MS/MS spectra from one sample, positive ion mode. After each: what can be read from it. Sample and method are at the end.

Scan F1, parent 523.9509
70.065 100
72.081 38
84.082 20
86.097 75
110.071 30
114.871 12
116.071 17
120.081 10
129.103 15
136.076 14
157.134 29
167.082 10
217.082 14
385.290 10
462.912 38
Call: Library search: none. No formula scored well. Low-mass fragments fit 136.076 C8H10NO+, 120.081 C8H10N+, 116.071 C5H10NO2+, 110.071 C5H8N3+, 86.097 C5H12N+, 72.081 C4H10N+, 70.065 C4H8N+. Often a marker: 110.071 (histidine immonium), 86.097 (leucine or isoleucine immonium), 70.065 (proline immonium); isomers are possible. The spectrum may be mixed. Eluted at 538 s. Energy setting: 30.

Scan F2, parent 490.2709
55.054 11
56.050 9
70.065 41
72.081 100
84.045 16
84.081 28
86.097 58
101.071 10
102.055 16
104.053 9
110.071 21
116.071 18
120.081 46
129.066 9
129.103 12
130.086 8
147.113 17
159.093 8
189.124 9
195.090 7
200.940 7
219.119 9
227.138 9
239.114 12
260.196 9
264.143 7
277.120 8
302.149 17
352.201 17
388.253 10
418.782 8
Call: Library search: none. No formula scored well. Low-mass fragments fit 147.113 C6H15N2O2+, 130.086 C6H12NO2+, 129.103 C6H13N2O+, 129.066 C5H9N2O2+, 120.081 C8H10N+, 116.071 C5H10NO2+, 110.071 C5H8N3+, 102.055 C4H8NO2+, 101.071 C4H9N2O+, 86.097 C5H12N+, 84.081 C5H10N+, 84.045 C4H6NO+, 72.081 C4H10N+, 70.065 C4H8N+, 56.050 C3H6N+, 55.054 C4H7+. Often a marker: 120.081 (phenylalanine immonium), 110.071 (histidine immonium), 86.097 (leucine or isoleucine immonium); isomers are possible. The spectrum may be mixed. Eluted at 539 s. Energy setting: 30.

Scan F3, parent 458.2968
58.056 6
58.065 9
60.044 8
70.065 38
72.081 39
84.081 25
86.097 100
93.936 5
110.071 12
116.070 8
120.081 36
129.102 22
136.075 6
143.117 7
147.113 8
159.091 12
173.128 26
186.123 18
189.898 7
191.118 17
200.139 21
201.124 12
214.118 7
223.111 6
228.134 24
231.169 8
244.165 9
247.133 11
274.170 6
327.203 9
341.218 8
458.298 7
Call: Ion C21H40N5O6+, likely [M+H]+ of C21H39N5O6; structure open. Estimated probability 0.81. Eluted at 541 s. Energy setting: 30.
Peaks:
458.298 C21H40N5O6+ precursor
341.218 C16H29N4O4+
327.203 C15H27N4O4+
247.133 C15H19O3+
244.165 C11H22N3O3+
228.134 C10H18N3O3+
223.111 C16H15O+
201.124 C9H17N2O3+
200.139 C9H18N3O2+
191.118 C11H15N2O+
186.123 C8H16N3O2+
173.128 C8H17N2O2+
159.091 C10H11N2+
147.113 C6H15N2O2+
143.117 C7H15N2O+
136.075 C8H10NO+
129.102 C6H13N2O+
120.081 C8H10N+
116.070 C5H10NO2+
110.071 C5H8N3+
86.097 C5H12N+
84.081 C5H10N+
72.081 C4H10N+
70.065 C4H8N+
60.044 C2H6NO+
58.065 C3H8N+

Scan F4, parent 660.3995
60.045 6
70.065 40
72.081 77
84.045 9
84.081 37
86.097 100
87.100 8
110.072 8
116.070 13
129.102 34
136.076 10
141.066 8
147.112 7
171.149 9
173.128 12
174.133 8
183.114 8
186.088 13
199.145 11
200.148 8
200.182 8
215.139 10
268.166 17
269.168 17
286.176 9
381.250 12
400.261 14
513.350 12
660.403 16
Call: Ion C30H55N6O10+, likely [M+H]+ of C30H54N6O10; structure open. What was isolated is the M+1 isotope of that ion. Estimated probability 0.90. Eluted at 543 s. Energy setting: 30.

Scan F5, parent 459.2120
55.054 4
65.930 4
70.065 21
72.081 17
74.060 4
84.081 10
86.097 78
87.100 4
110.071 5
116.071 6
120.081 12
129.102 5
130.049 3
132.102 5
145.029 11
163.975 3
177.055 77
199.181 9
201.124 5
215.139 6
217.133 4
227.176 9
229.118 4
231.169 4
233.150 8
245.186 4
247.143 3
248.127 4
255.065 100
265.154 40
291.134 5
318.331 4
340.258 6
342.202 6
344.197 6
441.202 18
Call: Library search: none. Tentative formulas, best first: C24H31N2O7+ 0.54. Top candidate: [M+H]+ of C24H30N2O7. If C24H31N2O7+: fragment formulas: 441.202 C24H29N2O6+, 291.134 C15H19N2O4+, 265.154 C14H21N2O3+, 255.065 C15H11O4+, 245.186 C12H25N2O3+, 233.150 C10H21N2O4+, 229.118 C10H17N2O4+, 227.176 C12H23N2O2+, 215.139 C10H19N2O3+, 201.124 C9H17N2O3+, 199.181 C11H23N2O+, 177.055 C10H9O3+, 145.029 C9H5O2+, 132.102 C6H14NO2+, 129.102 C6H13N2O+, 120.081 C8H10N+, 116.071 C5H10NO2+, 86.097 C5H12N+, 84.081 C5H10N+, 72.081 C4H10N+, 70.065 C4H8N+. Precursor loses H2O to 441.202. Eluted at 545 s. Energy setting: 30.

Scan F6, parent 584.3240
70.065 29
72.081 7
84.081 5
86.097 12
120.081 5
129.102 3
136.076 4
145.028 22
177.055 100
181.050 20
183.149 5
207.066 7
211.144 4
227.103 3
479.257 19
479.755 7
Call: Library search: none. No formula scored well. Low-mass fragments fit 120.081 C8H10N+, 86.097 C5H12N+, 84.081 C5H10N+, 72.081 C4H10N+, 70.065 C4H8N+. Often a marker: 70.065 (proline immonium); isomers are possible. The spectrum may be mixed. Eluted at 546 s. Energy setting: 30.

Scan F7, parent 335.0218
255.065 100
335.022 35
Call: Ion C15H11O7S+, likely [M+H]+ of C15H10O7S; structure open. This scan alone may not settle the call. Estimated probability 0.92. Eluted at 548 s. Energy setting: 30.
Candidates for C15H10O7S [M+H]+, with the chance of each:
0.17 Daidzein 4'-sulfate, O=c1c(-c2ccc(OS(=O)(=O)O)cc2)coc2cc(O)ccc12
0.06 [3-(4-hydroxyphenyl)-4-oxochromen-7-yl] hydrogen sulfate, O=c1c(-c2ccc(O)cc2)coc2cc(OS(=O)(=O)O)ccc12
0.77 something else
Peaks:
335.022 C15H11O7S+ precursor
255.065 C15H11O4+ (loss of SO3)

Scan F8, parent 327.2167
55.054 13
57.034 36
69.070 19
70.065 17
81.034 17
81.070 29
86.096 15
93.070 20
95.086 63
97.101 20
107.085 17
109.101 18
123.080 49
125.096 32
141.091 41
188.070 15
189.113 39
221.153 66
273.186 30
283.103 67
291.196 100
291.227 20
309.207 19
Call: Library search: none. No formula scored well. Precursor loses H2O to 309.207, 2 H2O to 291.196, 3 H2O to 273.186. Low-mass fragments fit 141.091 C8H13O2+, 125.096 C8H13O+, 123.080 C8H11O+, 109.101 C8H13+, 107.085 C8H11+, 97.101 C7H13+, 95.086 C7H11+, 93.070 C7H9+, 86.096 C5H12N+, 70.065 C4H8N+, 69.070 C5H9+, 57.034 C3H5O+, 55.054 C4H7+. Often a marker: 86.096 (leucine or isoleucine immonium), 70.065 (proline immonium); isomers are possible. Eluted at 549 s. Energy setting: 30.

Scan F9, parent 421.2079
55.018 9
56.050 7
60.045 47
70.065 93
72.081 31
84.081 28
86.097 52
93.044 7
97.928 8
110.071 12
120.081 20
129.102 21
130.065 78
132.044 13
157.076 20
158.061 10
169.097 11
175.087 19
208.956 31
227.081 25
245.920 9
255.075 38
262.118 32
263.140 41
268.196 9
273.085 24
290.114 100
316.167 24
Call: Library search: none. Tentative formulas, best first: C20H29N4O6+ 0.24. Low-mass fragments fit 169.097 C8H13N2O2+, 157.076 C10H9N2+, 130.065 C9H8N+, 129.102 C6H13N2O+, 120.081 C8H10N+, 110.071 C5H8N3+, 86.097 C5H12N+, 84.081 C5H10N+, 72.081 C4H10N+, 70.065 C4H8N+, 60.045 C2H6NO+, 56.050 C3H6N+, 55.018 C3H3O+. Often a marker: 130.065 (indole methylene), 120.081 (phenylalanine immonium), 86.097 (leucine or isoleucine immonium); isomers are possible. Eluted at 556 s. Energy setting: 30.

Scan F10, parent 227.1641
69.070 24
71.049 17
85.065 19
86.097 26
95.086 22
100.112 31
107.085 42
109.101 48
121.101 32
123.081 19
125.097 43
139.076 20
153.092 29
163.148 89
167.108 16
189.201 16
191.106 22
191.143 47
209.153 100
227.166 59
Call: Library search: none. No formula scored well. Precursor loses H2O to 209.153, 2 H2O to 191.143, CH2O2 + H2O to 163.148. Low-mass fragments fit 163.148 C12H19+, 139.076 C8H11O2+, 125.097 C8H13O+, 123.081 C8H11O+, 121.101 C9H13+, 109.101 C8H13+, 107.085 C8H11+, 95.086 C7H11+, 85.065 C5H9O+, 71.049 C4H7O+, 69.070 C5H9+. Eluted at 563 s. Energy setting: 30.

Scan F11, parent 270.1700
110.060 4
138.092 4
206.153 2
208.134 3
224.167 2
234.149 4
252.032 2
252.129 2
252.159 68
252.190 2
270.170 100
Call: Ion C14H24NO4+, likely [M+H]+ of C14H23NO4; structure open. Estimated probability 0.87. Eluted at 563 s. Energy setting: 30.
Candidates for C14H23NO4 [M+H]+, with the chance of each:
0.28 O=C(O)CCCCCCCC(=O)C=CC=NCCO
0.05 CCCCCCCC(=O)C1=C(O)C(CCO)NC1=O
0.67 something else
Peaks:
270.170 C14H24NO4+ precursor
252.159 C14H22NO3+ (loss of H2O)
234.149 C14H20NO2+ (loss of 2 H2O)
208.134 C12H18NO2+ (loss of C2H6O2)
138.092 C8H12NO+
110.060 C6H8NO+

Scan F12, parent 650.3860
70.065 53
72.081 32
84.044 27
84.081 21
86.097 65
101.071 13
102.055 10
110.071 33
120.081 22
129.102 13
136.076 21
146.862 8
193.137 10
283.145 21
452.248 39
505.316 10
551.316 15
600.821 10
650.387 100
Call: Ion C29H53N7NaO8+, likely [M+Na]+ of C29H53N7O8; structure open. This ion alone may not settle the call. Estimated probability 0.89. The spectrum may be mixed. Eluted at 564 s. Energy setting: 30.
Peaks:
650.387 C29H53N7NaO8+ precursor
551.316 C24H44N6NaO7+ (loss of C5H9NO)
283.145 C17H19N2O2+
136.076 C8H10NO+
129.102 C6H13N2O+
120.081 C8H10N+
110.071 C5H8N3+
102.055 C4H8NO2+
101.071 C4H9N2O+
86.097 C5H12N+
84.081 C5H10N+
84.044 C4H6NO+
72.081 C4H10N+
70.065 C4H8N+

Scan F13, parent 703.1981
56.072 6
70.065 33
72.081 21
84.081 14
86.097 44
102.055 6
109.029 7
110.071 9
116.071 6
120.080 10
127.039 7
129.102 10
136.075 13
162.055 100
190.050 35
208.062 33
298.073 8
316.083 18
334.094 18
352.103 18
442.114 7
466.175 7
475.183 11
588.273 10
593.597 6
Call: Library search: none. No formula scored well. Low-mass fragments fit 136.075 C8H10NO+, 129.102 C6H13N2O+, 127.039 C6H7O3+, 120.080 C8H10N+, 116.071 C5H10NO2+, 110.071 C5H8N3+, 109.029 C6H5O2+, 102.055 C4H8NO2+, 86.097 C5H12N+, 84.081 C5H10N+, 72.081 C4H10N+, 70.065 C4H8N+. Often a marker: 86.097 (leucine or isoleucine immonium), 70.065 (proline immonium); isomers are possible. Eluted at 565 s. Energy setting: 30.

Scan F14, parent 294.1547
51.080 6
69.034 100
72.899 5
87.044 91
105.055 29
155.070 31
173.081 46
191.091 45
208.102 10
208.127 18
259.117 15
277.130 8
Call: Likely 3R-[3R-(3R-Hydroxybutyryloxy)-butyryloxy)buteric acid, CC(O)CC(=O)OC(C)CC(=O)OC(C)CC(=O)O (C12H20O7, [M+NH4]+). Estimated probability 0.71. Eluted at 569 s. Energy setting: 30.
Candidates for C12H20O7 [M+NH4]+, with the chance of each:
0.71 3R-[3R-(3R-Hydroxybutyryloxy)-butyryloxy)buteric acid, CC(O)CC(=O)OC(C)CC(=O)OC(C)CC(=O)O
0.04 2-[3-(4-hydroxybutanoyloxy)butanoyloxy]butanoic acid, CCC(OC(=O)CC(C)OC(=O)CCCO)C(=O)O
0.25 something else
Peaks:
259.117 C12H19O6+ (loss of H2O + NH3)
191.091 C8H15O5+
173.081 C8H13O4+
155.070 C8H11O3+
105.055 C4H9O3+
87.044 C4H7O2+
69.034 C4H5O+

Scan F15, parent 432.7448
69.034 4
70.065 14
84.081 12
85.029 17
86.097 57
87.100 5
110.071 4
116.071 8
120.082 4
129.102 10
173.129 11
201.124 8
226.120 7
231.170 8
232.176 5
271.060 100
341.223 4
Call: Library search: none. No formula scored well. Low-mass fragments fit 173.129 C8H17N2O2+, 129.102 C6H13N2O+, 116.071 C5H10NO2+, 86.097 C5H12N+, 85.029 C4H5O2+, 84.081 C5H10N+, 70.065 C4H8N+. Often a marker: 86.097 (leucine or isoleucine immonium); isomers are possible. The spectrum may be mixed. Eluted at 570 s. Energy setting: 30.

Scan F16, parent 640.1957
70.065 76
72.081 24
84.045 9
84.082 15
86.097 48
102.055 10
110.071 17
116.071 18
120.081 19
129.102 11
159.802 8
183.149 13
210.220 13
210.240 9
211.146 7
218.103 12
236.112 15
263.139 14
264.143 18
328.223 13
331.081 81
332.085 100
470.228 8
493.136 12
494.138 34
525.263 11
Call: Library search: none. Tentative formulas, best first: C31H34N3O10S+ 0.17. Precursor loses C6H10O4 to 494.138. Low-mass fragments fit 120.081 C8H10N+, 116.071 C5H10NO2+, 110.071 C5H8N3+, 102.055 C4H8NO2+, 86.097 C5H12N+, 72.081 C4H10N+, 70.065 C4H8N+. Often a marker: 120.081 (phenylalanine immonium), 110.071 (histidine immonium), 86.097 (leucine or isoleucine immonium); isomers are possible. The spectrum may be mixed. Eluted at 570 s. Energy setting: 30.

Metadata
MS platform: Thermo Q Exactive Orbitrap
Run type: pooled QC
Sample metadata: material: Feces; chromatography: Reversed phase; Thermo Hypersil GOLD aQ (100 x 2.1mm,1.9um)
Dataset: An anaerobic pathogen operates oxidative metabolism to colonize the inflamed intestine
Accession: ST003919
